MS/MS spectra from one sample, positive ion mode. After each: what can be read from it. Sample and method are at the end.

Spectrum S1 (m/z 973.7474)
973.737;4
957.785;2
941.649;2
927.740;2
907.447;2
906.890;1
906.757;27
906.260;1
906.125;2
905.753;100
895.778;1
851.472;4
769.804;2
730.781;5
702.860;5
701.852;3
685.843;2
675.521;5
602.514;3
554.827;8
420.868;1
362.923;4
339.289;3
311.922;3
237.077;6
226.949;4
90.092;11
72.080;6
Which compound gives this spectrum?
Fragments with one fitting formula: 90.092 C4H12NO+, 72.080 C4H10N+. Formula: undetermined. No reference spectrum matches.

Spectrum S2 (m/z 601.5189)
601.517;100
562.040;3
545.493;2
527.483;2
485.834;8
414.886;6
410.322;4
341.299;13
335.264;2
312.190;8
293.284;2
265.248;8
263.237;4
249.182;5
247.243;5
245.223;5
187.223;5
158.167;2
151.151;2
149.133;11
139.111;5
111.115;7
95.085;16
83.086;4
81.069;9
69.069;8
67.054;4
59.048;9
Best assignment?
Ion formula probably C39H69O4+.
Assigned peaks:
- 59.048 C3H7O+
- 67.054 C5H7+
- 69.069 C5H9+
- 81.069 C6H9+
- 83.086 C6H11+
- 95.085 C7H11+
- 139.111 C9H15O+
- 149.133 C11H17+
- 247.243 C18H31+
- 263.237 C18H31O+
- 293.284 C20H37O+
- 527.483 C36H63O2+
- 545.493 C36H65O3+
- 601.517 C39H69O4+ precursor

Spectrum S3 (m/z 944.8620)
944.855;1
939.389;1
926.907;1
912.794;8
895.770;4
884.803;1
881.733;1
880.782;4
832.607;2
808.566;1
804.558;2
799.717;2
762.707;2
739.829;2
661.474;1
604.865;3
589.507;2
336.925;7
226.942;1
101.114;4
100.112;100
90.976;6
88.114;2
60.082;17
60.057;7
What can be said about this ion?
Ion formula probably C60H114NO6+. Estimated probability 0.68.

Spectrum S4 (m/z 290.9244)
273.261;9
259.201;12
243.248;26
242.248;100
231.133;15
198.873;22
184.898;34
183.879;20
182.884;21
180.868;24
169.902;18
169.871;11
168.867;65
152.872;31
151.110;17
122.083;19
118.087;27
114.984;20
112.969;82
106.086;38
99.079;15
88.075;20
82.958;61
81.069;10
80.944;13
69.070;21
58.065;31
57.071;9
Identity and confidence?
Fragments with one fitting formula: 88.075 C4H10NO+, 69.070 C5H9+, 58.065 C3H8N+, 57.071 C4H9+. Formula: undetermined. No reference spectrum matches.

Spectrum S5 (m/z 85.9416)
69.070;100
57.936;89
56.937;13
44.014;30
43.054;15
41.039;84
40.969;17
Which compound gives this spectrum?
Formula: undetermined. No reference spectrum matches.

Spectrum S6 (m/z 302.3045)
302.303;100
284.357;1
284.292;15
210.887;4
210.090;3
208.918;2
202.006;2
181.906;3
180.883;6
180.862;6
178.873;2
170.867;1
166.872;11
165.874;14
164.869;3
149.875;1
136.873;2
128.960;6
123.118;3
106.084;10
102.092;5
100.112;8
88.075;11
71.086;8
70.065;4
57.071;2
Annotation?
The ion is C18H40NO2+.

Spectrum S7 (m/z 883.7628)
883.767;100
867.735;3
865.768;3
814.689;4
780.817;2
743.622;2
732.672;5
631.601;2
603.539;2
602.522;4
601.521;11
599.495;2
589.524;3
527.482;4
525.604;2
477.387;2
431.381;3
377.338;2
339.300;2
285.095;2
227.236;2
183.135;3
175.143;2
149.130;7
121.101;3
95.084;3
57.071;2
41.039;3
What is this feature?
Fragments with one fitting formula: 121.101 C9H13+, 57.071 C4H9+, 41.039 C3H5+. Formula: undetermined. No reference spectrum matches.

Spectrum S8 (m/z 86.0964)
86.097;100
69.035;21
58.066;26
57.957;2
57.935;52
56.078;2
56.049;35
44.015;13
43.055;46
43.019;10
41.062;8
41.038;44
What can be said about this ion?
Ion C5H12N+, likely [M+H]+ of C5H11N; structure open. This scan alone may not settle the call. Estimated probability 0.86.
Assigned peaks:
- 41.038 C3H5+
- 43.055 C3H7+
- 56.049 C3H6N+
- 58.066 C3H8N+
- 86.097 C5H12N+ precursor

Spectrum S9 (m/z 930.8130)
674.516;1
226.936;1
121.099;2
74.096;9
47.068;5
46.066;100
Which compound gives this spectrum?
Fragments with one fitting formula: 74.096 C4H12N+, 46.066 C2H8N+. Formula: undetermined. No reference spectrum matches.

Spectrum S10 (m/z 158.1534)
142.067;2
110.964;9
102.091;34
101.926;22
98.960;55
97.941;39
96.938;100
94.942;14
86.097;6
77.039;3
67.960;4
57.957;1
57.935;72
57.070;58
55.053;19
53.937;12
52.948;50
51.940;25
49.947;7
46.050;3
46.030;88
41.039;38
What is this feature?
Ion formula probably C9H20NO+. The call may need more than this one scan. Some main peaks are unassigned, so the spectrum may be mixed.

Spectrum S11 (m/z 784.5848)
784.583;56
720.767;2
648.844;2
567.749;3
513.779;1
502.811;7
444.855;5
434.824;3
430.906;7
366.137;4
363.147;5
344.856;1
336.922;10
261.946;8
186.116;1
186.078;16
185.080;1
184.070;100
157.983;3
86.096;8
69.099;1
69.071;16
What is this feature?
The ion is C44H83NO8P+.

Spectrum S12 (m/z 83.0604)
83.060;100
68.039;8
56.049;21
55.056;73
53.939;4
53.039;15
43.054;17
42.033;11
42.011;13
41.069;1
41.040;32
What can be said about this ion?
Neutral losses: HCN to 56.049. Fragments with one fitting formula: 56.049 C3H6N+, 53.039 C4H5+, 42.033 C2H4N+. Formula: undetermined. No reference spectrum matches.

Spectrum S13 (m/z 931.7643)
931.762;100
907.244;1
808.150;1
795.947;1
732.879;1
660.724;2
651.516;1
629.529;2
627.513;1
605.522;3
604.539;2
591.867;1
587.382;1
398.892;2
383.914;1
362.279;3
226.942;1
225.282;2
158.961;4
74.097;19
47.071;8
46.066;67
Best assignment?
Fragments with one fitting formula: 74.097 C4H12N+, 46.066 C2H8N+. Formula: undetermined. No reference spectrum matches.

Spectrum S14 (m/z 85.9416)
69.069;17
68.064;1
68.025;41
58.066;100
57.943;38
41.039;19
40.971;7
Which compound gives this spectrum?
Formula: undetermined. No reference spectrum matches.

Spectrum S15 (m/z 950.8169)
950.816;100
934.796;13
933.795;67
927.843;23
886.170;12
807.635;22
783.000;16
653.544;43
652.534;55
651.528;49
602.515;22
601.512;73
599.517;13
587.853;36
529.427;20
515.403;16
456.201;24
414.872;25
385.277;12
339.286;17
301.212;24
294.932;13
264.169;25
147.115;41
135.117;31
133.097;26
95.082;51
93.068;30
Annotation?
The ion is C61H108NO6+.

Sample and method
Organism or sample type: Homo sapiens
Instrument: 6545 Q-TOF LC/MS
Data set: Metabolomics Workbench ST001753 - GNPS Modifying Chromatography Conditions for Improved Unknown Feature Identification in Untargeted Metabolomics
